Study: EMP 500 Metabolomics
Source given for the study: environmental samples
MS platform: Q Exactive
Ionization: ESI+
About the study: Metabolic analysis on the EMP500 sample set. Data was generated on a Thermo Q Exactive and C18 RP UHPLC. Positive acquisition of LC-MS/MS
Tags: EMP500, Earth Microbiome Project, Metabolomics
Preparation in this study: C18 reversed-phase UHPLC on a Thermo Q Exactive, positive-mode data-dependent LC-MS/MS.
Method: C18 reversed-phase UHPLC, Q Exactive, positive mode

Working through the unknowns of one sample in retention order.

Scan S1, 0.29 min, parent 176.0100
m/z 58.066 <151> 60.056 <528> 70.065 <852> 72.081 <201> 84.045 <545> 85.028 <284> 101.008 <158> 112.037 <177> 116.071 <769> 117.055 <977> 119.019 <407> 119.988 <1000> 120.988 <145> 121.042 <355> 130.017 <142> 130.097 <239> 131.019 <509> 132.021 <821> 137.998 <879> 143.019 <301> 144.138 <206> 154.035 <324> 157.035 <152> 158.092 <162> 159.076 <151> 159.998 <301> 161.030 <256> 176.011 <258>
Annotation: Mass differences fit CO2 to 132.021. By mass alone: 85.028 C4H5O2+, 84.045 C4H6NO+. Commonly read as 84.045 (glutamate or glutamine fragment), though other structures fit. Formula: undetermined. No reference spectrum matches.

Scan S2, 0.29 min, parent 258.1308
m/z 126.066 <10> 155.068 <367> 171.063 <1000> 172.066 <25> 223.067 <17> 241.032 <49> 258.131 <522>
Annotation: Ion formula probably C10H21NNaO5+.
Peaks:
- m/z 155.068 C6H12NaO3+
- m/z 171.063 C6H12NaO4+ (loss of C4H9NO)
- m/z 258.131 C10H21NNaO5+ (precursor)

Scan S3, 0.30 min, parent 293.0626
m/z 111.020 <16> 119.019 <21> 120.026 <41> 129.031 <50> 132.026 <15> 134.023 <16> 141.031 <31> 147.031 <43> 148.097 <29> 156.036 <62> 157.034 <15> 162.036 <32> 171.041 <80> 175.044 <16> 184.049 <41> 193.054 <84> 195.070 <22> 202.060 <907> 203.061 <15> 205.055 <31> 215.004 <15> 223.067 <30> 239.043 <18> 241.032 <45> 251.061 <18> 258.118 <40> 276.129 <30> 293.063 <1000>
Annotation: Ion formula probably C12H14NaO7+. This ion alone may not settle the call.
Peaks:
- m/z 129.031 C7H6NaO+
- m/z 171.041 C9H8NaO2+
- m/z 202.060 C10H11NaO3+•
- m/z 241.032 C8H10NaO7+ (loss of C4H4)
- m/z 293.063 C12H14NaO7+ (precursor)

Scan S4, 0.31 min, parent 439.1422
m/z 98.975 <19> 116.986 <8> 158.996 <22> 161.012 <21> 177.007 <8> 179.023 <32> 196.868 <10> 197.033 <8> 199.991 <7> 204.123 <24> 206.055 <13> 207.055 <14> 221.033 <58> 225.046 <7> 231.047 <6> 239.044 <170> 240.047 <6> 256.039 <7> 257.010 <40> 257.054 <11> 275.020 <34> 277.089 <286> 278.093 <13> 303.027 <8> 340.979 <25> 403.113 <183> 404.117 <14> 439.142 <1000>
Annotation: Ion formula probably C15H28NaO13+. This scan alone may not settle the call.

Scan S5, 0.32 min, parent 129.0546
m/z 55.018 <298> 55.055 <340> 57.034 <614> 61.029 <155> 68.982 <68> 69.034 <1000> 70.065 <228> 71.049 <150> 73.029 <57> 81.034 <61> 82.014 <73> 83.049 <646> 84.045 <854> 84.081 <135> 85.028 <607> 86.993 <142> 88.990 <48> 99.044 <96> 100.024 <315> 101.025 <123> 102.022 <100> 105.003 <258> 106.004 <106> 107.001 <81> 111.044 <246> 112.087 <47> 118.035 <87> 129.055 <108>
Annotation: Mass differences fit H2O to 111.044, CH2O2 to 83.049, C2H4O2 to 69.034, C2H2O3 to 55.055. By mass alone: 85.028 C4H5O2+, 84.045 C4H6NO+, 73.029 C3H5O2+, 71.049 C4H7O+, 69.034 C4H5O+, 61.029 C2H5O2+, 57.034 C3H5O+, 55.055 C4H7+, 55.018 C3H3O+. Commonly read as 84.045 (glutamate or glutamine fragment), though other structures fit. Formula: undetermined. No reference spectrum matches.

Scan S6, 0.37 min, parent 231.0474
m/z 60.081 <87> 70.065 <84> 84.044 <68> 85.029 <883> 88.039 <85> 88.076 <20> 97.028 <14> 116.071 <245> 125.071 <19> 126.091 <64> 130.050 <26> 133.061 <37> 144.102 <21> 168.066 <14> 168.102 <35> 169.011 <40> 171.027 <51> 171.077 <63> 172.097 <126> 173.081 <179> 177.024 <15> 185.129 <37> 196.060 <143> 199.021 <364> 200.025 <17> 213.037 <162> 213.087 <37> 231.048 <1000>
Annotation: Ion formula probably C7H12NaO7+.
Peaks:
- m/z 85.029 C4H5O2+
- m/z 169.011 C5H6NaO5+ (loss of C2H6O2)
- m/z 171.027 C5H8NaO5+ (loss of C2H4O2)
- m/z 199.021 C6H8NaO6+ (loss of CH4O)
- m/z 213.037 C7H10NaO6+ (loss of H2O)
- m/z 231.048 C7H12NaO7+ (precursor)

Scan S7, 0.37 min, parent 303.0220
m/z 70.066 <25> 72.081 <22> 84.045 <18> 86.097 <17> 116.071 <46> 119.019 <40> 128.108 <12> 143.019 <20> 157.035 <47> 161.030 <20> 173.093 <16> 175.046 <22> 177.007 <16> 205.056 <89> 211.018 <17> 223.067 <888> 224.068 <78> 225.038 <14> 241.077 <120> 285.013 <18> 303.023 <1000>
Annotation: Mass differences fit SO3 to 223.067. Formula: undetermined. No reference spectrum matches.

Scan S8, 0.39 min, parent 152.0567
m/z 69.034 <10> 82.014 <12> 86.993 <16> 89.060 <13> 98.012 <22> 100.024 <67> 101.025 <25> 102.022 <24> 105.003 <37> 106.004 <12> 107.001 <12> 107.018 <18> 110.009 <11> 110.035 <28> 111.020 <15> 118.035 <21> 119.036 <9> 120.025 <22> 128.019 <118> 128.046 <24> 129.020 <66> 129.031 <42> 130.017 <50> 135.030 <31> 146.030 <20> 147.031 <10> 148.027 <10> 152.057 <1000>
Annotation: Ion formula C5H6N5O+; adduct and structure open.

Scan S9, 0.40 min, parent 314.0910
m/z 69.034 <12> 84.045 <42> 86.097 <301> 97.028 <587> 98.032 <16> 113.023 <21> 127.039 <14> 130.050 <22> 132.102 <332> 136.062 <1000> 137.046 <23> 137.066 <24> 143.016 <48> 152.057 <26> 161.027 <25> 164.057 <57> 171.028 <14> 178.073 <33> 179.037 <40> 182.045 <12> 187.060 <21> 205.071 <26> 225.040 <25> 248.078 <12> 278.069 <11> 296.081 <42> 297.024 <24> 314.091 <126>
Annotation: [M+H]+ of C11H15N5O4S; best candidate, uncertain: 5'-Deoxy-5'-(methylsulfinyl)adenosine, C[S+]([O-])CC1OC(n2cnc3c(N)ncnc32)C(O)C1O. Likely class: 5'-deoxyribonucleosides.
Structure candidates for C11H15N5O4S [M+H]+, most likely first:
- 5'-Deoxy-5'-(methylsulfinyl)adenosine, C[S+]([O-])CC1OC(n2cnc3c(N)ncnc32)C(O)C1O: 60%
- other: 40%
Peaks:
- m/z 84.045 C4H6NO+
- m/z 86.097 C5H12N+
- m/z 97.028 C5H5O2+
- m/z 136.062 C5H6N5+
- m/z 143.016 C6H7O2S+
- m/z 164.057 C6H6N5O+
- m/z 296.081 C11H14N5O3S+ (loss of H2O)
- m/z 314.091 C11H16N5O4S+ (precursor)

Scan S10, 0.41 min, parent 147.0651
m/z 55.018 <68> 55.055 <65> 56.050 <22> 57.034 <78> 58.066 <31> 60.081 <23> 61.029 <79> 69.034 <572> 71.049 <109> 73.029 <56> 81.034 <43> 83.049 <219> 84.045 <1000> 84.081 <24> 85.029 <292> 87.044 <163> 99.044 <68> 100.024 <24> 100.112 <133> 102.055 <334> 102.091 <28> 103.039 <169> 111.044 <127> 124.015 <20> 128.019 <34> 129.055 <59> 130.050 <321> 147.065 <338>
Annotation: Ion formula C6H11O4+; adduct and structure open. May be an in-source fragment.

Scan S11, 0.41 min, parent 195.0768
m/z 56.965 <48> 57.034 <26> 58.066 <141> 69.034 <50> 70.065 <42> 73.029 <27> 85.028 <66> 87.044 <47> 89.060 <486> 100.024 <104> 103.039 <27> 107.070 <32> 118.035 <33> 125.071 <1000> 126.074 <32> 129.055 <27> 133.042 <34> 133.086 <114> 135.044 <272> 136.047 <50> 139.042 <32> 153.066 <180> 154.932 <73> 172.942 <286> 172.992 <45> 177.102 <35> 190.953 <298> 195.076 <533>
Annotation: Ion formula probably C9H11N2O3+.
Peaks:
- m/z 58.066 C3H8N+
- m/z 69.034 C4H5O+
- m/z 70.065 C4H8N+
- m/z 85.028 C4H5O2+
- m/z 87.044 C4H7O2+
- m/z 125.071 C6H9N2O+ (loss of C3H2O2)
- m/z 135.044 C8H7O2+ (loss of CH4N2O)
- m/z 153.066 C7H9N2O2+ (loss of C2H2O)
- m/z 195.076 C9H11N2O3+ (precursor)

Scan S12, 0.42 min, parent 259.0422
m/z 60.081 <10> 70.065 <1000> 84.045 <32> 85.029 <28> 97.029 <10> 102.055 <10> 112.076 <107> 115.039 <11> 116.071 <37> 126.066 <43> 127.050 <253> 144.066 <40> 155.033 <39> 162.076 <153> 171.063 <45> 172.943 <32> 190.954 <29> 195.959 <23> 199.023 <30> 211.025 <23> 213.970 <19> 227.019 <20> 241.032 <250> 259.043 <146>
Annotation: Mass differences fit H2O to 241.032. By mass alone: 127.050 C5H7N2O2+. Formula: undetermined. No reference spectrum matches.

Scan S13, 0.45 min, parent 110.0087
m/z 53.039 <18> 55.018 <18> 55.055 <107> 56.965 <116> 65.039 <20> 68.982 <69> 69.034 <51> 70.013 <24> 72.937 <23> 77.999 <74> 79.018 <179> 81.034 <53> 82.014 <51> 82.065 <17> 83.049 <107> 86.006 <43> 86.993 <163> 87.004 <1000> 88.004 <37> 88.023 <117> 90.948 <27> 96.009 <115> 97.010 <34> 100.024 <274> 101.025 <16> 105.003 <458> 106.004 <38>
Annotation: Probably not a sample metabolite as such: magnesium adduct ion, MgC3H4NO2+.

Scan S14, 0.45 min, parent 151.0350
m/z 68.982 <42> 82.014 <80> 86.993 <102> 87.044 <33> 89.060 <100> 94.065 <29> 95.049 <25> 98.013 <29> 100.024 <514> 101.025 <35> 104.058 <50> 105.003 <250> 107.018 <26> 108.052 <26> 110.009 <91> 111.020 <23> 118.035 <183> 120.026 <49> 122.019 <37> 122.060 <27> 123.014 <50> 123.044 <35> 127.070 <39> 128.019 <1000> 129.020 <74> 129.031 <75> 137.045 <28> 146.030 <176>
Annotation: Probably not a sample metabolite as such: magnesium adduct ion, MgC5H7N2O2+.

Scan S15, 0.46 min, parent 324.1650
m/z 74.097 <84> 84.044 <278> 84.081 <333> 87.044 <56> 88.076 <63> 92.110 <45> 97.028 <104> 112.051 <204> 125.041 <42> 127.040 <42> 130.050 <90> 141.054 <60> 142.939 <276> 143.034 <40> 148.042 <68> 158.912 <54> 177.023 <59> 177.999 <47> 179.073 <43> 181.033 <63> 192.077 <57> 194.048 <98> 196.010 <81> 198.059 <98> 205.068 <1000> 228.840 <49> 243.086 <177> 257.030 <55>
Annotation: By mass alone: 130.050 C5H8NO3+, 88.076 C4H10NO+, 87.044 C4H7O2+, 84.081 C5H10N+, 84.044 C4H6NO+, 74.097 C4H12N+. Commonly read as 84.081 (lysine or pipecolate immonium), 84.044 (glutamate or glutamine fragment), though other structures fit. Formula: undetermined. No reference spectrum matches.

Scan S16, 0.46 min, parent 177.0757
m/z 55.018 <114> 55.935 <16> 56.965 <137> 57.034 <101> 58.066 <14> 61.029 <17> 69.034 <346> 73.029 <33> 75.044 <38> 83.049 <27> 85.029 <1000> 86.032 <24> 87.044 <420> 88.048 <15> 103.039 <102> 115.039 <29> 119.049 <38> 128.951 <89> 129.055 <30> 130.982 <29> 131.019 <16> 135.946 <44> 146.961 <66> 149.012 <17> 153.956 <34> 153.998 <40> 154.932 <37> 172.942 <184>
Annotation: Ion C7H13O5+, likely [M+H]+ of C7H12O5; structure open.
Peaks:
- m/z 55.018 C3H3O+
- m/z 57.034 C3H5O+
- m/z 69.034 C4H5O+
- m/z 85.029 C4H5O2+ (loss of C3H8O3)
- m/z 87.044 C4H7O2+ (loss of C3H6O3)
- m/z 103.039 C4H7O3+ (loss of C3H6O2)

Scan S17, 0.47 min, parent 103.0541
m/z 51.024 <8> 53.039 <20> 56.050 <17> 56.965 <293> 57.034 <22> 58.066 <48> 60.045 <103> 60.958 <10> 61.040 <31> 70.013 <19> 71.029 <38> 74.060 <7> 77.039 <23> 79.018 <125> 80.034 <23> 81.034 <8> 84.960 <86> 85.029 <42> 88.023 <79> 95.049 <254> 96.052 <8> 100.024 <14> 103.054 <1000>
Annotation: Ion formula C8H7+; adduct and structure open. This scan alone may not settle the call.

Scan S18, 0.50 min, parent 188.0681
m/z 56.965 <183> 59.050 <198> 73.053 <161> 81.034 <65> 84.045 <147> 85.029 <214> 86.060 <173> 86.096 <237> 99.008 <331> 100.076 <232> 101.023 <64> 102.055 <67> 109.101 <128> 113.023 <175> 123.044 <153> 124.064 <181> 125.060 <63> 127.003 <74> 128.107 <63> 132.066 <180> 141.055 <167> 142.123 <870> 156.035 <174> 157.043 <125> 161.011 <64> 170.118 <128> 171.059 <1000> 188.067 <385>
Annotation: Ion formula C9H11NNaO2+; adduct and structure open. This ion alone may not settle the call.

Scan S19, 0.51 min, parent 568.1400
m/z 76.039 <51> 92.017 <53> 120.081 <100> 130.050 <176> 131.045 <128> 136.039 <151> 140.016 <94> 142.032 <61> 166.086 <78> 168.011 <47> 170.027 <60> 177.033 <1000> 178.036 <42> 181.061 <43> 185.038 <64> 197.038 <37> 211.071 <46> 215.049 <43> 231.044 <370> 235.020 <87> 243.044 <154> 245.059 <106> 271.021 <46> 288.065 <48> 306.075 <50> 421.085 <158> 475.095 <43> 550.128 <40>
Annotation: By mass alone: 130.050 C5H8NO3+, 120.081 C8H10N+, 76.039 C2H6NO2+. Formula: undetermined. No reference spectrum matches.
